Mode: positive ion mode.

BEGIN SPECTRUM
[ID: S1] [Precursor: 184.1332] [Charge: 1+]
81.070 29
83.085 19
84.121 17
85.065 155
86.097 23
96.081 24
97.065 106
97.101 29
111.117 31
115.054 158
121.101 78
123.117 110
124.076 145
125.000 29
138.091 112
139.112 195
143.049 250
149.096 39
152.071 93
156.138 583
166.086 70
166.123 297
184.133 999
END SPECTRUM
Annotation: [M+H]+ of C10H17NO2, probably Methyprylon, CCC1(CC)C(=O)NCC(C)C1=O. Likely class: Piperidines. Confidence 0.87. tR 1.9 min.
Possible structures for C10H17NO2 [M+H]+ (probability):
- Methyprylon, CCC1(CC)C(=O)NCC(C)C1=O, p=0.87
- other, p=0.13
Peaks:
- 81.070: C6H9+ (loss of C4H9NO2)
- 85.065: C5H9O+ (loss of C5H9NO)
- 96.081: C6H10N+ (loss of C4H8O2)
- 97.065: C6H9O+ (loss of C4H9NO)
- 97.101: C7H13+ (loss of C3H5NO2)
- 111.117: C8H15+ (loss of C2H3NO2)
- 121.101: C9H13+ (loss of CH5NO2)
- 123.117: C9H15+ (loss of CH3NO2)
- 124.076: C7H10NO+ (loss of C3H8O)
- 138.091: C8H12NO+ (loss of C2H6O)
- 139.112: C9H15O+ (loss of CH3NO)
- 149.096: C10H13O+ (loss of H2O + NH3)
- 156.138: C9H18NO+ (loss of CO)
- 166.123: C10H16NO+ (loss of H2O)
- 184.133: C10H18NO2+ (precursor)

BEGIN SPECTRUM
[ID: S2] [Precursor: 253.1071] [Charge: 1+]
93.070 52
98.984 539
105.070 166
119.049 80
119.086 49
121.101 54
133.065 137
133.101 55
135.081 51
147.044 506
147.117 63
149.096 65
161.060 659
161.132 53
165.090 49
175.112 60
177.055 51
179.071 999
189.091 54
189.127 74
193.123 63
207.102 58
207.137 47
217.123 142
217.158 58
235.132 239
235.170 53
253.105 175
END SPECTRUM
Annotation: Ion C13H17O5+, likely [M+H]+ of C13H16O5; structure open. Confidence 0.84. tR 2.1 min.
Peaks:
- 93.070: C7H9+ (loss of C6H8O5)
- 105.070: C8H9+ (loss of C5H8O5)
- 119.049: C8H7O+ (loss of C5H10O4)
- 119.086: C9H11+ (loss of C4H6O5)
- 121.101: C9H13+ (loss of C4H4O5)
- 133.065: C9H9O+ (loss of C4H8O4)
- 133.101: C10H13+ (loss of C3H4O5)
- 135.081: C9H11O+ (loss of C4H6O4)
- 147.044: C9H7O2+ (loss of C4H10O3)
- 147.117: C11H15+ (loss of C2H2O5)
- 149.096: C10H13O+ (loss of C3H4O4)
- 161.060: C10H9O2+ (loss of C3H8O3)
- 165.090: C10H13O2+ (loss of C3H4O3)
- 175.112: C12H15O+ (loss of CH2O4)
- 177.055: C10H9O3+ (loss of C3H8O2)
- 179.071: C10H11O3+ (loss of C3H6O2)
- 189.091: C12H13O2+ (loss of CH2O2 + H2O)
- 207.102: C12H15O3+ (loss of CH2O2)
- 253.105: C13H17O5+ (precursor)

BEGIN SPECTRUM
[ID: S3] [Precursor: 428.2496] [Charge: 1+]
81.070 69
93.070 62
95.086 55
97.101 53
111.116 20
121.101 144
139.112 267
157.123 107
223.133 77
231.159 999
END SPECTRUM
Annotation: Formula candidates: C18H38NO10+ (score 0.80, explains 85%). If right, neutral C18H34O10, [M+NH4]+. Under C18H38NO10+: main product ions: 231.159 C12H23O4+, 223.133 C13H19O3+, 157.123 C9H17O2+, 139.112 C9H15O+, 121.101 C9H13+, 97.101 C7H13+, 95.086 C7H11+, 93.070 C7H9+, 81.070 C6H9+. tR 2.3 min.

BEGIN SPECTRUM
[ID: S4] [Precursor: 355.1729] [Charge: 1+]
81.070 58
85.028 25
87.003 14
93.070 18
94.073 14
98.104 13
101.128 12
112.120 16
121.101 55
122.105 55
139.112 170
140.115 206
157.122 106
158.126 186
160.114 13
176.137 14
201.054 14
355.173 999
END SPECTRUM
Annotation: Ion formula probably C16H28NaO7+. Another ion of the same compound would help confirm this. tR 2.4 min.

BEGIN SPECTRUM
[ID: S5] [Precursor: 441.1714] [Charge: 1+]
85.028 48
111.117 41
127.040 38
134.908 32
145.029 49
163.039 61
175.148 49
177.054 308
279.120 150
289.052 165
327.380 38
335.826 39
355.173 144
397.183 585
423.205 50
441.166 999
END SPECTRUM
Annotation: Low-mass fragments fit 127.040 C6H7O3+, 111.117 C8H15+, 85.028 C4H5O2+. tR 2.7 min.

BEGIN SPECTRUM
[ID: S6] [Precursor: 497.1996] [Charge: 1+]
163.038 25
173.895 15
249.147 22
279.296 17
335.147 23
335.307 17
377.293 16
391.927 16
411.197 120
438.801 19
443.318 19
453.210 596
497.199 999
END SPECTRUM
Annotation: Ion C22H34NaO11+, likely [M+Na]+ of C22H34O11; structure open. Confidence 0.89. tR 2.7 min.
Peaks:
- 163.038: C9H7O3+
- 411.197: C19H32NaO8+ (loss of C3H2O3)
- 453.210: C21H34NaO9+ (loss of CO2)
- 497.199: C22H34NaO11+ (precursor)

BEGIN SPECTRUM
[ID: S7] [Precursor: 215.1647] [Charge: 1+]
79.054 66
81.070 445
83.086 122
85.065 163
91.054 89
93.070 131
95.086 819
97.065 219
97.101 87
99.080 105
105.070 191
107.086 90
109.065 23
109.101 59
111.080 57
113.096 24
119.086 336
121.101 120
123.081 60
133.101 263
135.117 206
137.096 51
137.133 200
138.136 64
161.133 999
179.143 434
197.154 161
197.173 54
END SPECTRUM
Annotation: Ion C12H23O3+, likely [M+H]+ of C12H22O3; structure open. Confidence 0.85. tR 2.8 min.
Peaks:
- 79.054: C6H7+ (loss of C6H16O3)
- 81.070: C6H9+ (loss of C6H14O3)
- 83.086: C6H11+ (loss of C6H12O3)
- 85.065: C5H9O+ (loss of C7H14O2)
- 91.054: C7H7+ (loss of C5H16O3)
- 93.070: C7H9+ (loss of C5H14O3)
- 95.086: C7H11+ (loss of C5H12O3)
- 97.065: C6H9O+ (loss of C6H14O2)
- 97.101: C7H13+ (loss of C5H10O3)
- 99.080: C6H11O+ (loss of C6H12O2)
- 105.070: C8H9+ (loss of C4H14O3)
- 107.086: C8H11+ (loss of C4H12O3)
- 109.101: C8H13+ (loss of C4H10O3)
- 111.080: C7H11O+ (loss of C5H12O2)
- 119.086: C9H11+ (loss of C3H12O3)
- 121.101: C9H13+ (loss of C3H10O3)
- 133.101: C10H13+ (loss of C2H10O3)
- 135.117: C10H15+ (loss of C2H8O3)
- 137.096: C9H13O+ (loss of C3H10O2)
- 137.133: C10H17+ (loss of C2H6O3)
- 161.133: C12H17+ (loss of 3 H2O)
- 179.143: C12H19O+ (loss of 2 H2O)
- 197.154: C12H21O2+ (loss of H2O)

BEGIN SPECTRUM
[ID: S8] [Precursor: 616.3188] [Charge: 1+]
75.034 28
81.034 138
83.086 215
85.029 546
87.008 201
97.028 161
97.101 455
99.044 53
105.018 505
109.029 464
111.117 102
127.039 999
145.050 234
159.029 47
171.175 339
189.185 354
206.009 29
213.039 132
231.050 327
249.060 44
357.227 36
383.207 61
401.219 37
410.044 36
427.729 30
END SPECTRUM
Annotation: Ion formula probably C26H50NO15+. Confidence 0.67. tR 2.9 min.
Peaks:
- 81.034: C5H5O+
- 83.086: C6H11+
- 85.029: C4H5O2+
- 87.008: C3H3O3+
- 97.028: C5H5O2+
- 97.101: C7H13+
- 99.044: C5H7O2+
- 105.018: C3H5O4+
- 109.029: C6H5O2+
- 111.117: C8H15+
- 127.039: C6H7O3+
- 145.050: C6H9O4+
- 159.029: C6H7O5+
- 171.175: C11H23O+
- 189.185: C11H25O2+
- 213.039: C9H9O6+
- 231.050: C9H11O7+
- 249.060: C9H13O8+

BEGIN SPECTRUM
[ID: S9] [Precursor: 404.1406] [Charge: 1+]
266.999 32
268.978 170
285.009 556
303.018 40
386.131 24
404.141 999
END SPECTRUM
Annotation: Likely siloxane background ion. Confidence 0.95. tR 2.9 min.

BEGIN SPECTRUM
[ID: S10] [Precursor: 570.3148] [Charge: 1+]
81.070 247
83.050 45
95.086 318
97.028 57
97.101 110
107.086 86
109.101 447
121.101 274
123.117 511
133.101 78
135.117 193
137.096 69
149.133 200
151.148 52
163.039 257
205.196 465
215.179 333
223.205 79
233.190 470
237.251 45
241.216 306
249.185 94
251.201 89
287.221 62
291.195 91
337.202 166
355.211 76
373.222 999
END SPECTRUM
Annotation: Formula candidates: C25H48NO13+ (score 0.28, explains 96%). Low-mass fragments fit 151.148 C11H19+, 149.133 C11H17+, 135.117 C10H15+, 133.101 C10H13+, 123.117 C9H15+, 121.101 C9H13+, 109.101 C8H13+, 107.086 C8H11+, 97.101 C7H13+, 97.028 C5H5O2+, 95.086 C7H11+, 81.070 C6H9+. tR 3.2 min.

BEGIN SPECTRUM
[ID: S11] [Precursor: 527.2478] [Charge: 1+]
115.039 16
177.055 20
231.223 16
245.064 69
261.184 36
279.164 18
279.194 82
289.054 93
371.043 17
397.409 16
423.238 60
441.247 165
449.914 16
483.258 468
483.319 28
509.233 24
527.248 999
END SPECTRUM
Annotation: Ion C24H40NaO11+, likely [M+Na]+ of C24H40O11; structure open. Confidence 0.75. tR 3.2 min.
Peaks:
- 177.055: C10H9O3+
- 245.064: C8H14NaO7+
- 261.184: C17H25O2+
- 279.194: C15H28NaO3+
- 289.054: C9H14NaO9+
- 423.238: C23H35O7+ (loss of CH5NaO4)
- 441.247: C21H38NaO8+ (loss of C3H2O3)
- 483.258: C23H40NaO9+ (loss of CO2)
- 527.248: C24H40NaO11+ (precursor)

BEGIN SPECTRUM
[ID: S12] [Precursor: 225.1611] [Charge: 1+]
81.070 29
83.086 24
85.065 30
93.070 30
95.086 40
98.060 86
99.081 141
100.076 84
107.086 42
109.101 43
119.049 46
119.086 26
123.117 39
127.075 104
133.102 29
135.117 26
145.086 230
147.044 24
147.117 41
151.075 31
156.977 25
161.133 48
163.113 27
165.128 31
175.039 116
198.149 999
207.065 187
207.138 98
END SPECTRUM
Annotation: Losses from the precursor: HCN to 198.149. Low-mass fragments fit 100.076 C5H10NO+, 99.081 C6H11O+, 98.060 C5H8NO+. tR 3.2 min.

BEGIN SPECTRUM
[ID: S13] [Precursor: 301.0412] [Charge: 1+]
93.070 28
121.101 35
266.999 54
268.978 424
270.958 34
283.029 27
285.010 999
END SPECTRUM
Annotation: Likely siloxane background ion. Confidence 0.95. tR 3.2 min.

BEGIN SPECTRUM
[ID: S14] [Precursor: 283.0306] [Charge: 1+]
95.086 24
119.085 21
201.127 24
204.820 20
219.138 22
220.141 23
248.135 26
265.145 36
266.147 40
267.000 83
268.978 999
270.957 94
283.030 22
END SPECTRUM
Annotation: Likely inorganic or metal-containing ion. Confidence 0.80. tR 3.2 min.

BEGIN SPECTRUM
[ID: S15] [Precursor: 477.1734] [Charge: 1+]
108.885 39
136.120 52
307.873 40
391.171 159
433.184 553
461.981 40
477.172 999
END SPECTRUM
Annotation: Ion formula probably C22H30NaO10+. Confidence 0.87. tR 3.2 min.
Peaks:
- 391.171: C19H28NaO7+ (loss of C3H2O3)
- 433.184: C21H30NaO8+ (loss of CO2)
- 477.172: C22H30NaO10+ (precursor)

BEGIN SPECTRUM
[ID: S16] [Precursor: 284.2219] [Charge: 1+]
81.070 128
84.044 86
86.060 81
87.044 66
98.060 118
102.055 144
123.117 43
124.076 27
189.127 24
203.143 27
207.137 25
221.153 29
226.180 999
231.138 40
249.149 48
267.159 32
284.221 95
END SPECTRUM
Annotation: Ion C16H30NO3+, likely [M+H]+ of C16H29NO3; structure open. Confidence 0.74. tR 3.3 min.
Peaks:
- 81.070: C6H9+
- 84.044: C4H6NO+
- 86.060: C4H8NO+ (loss of C12H22O2)
- 87.044: C4H7O2+ (loss of C12H23NO)
- 98.060: C5H8NO+ (loss of C11H22O2)
- 102.055: C4H8NO2+ (loss of C12H22O)
- 123.117: C9H15+ (loss of C7H15NO3)
- 226.180: C13H24NO2+ (loss of C3H6O)
- 284.221: C16H30NO3+ (precursor)

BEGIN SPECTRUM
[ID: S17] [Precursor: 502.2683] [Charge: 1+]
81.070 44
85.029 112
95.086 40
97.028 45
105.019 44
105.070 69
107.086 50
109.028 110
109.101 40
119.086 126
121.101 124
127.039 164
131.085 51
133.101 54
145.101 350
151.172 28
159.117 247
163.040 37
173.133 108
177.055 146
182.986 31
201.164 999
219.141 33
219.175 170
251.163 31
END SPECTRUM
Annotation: Ion C24H40NO10+, likely [M+NH4]+ of C24H36O10; structure open. Likely class: Prenol lipids. Confidence 0.83. tR 3.4 min.
Peaks:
- 81.070: C6H9+
- 85.029: C4H5O2+
- 95.086: C7H11+
- 97.028: C5H5O2+
- 105.019: C3H5O4+
- 105.070: C8H9+
- 107.086: C8H11+
- 109.028: C6H5O2+
- 109.101: C8H13+
- 119.086: C9H11+
- 121.101: C9H13+
- 127.039: C6H7O3+
- 131.085: C10H11+
- 133.101: C10H13+
- 145.101: C11H13+
- 159.117: C12H15+
- 173.133: C13H17+
- 177.055: C10H9O3+
- 201.164: C15H21+
- 219.175: C15H23O+

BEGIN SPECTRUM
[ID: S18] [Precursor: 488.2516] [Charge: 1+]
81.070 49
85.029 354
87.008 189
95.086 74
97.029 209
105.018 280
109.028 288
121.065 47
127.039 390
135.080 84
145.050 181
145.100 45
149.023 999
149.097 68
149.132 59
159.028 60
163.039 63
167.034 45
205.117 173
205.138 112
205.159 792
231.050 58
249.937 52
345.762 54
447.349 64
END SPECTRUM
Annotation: Low-mass fragments fit 149.132 C11H17+, 127.039 C6H7O3+, 109.028 C6H5O2+, 105.018 C3H5O4+, 97.029 C5H5O2+, 95.086 C7H11+, 87.008 C3H3O3+, 85.029 C4H5O2+. tR 3.4 min.

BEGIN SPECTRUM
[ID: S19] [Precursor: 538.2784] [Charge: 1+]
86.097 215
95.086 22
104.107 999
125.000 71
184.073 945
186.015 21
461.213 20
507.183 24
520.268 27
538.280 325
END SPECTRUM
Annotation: Formula candidates: C29H41NNaO7+ (score 0.57, explains 91%). If right, neutral C29H41NO7, [M+Na]+. Under C29H41NNaO7+: assigned ions: 184.073 C10H11NNaO+, 104.107 C5H14NO+, 86.097 C5H12N+. tR 3.4 min.

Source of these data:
Organism: Cucumis melo
Instrument: Q Exactive
Material: leaf 1
Treatment: uninoculated control
Study: bacterized plants
Repository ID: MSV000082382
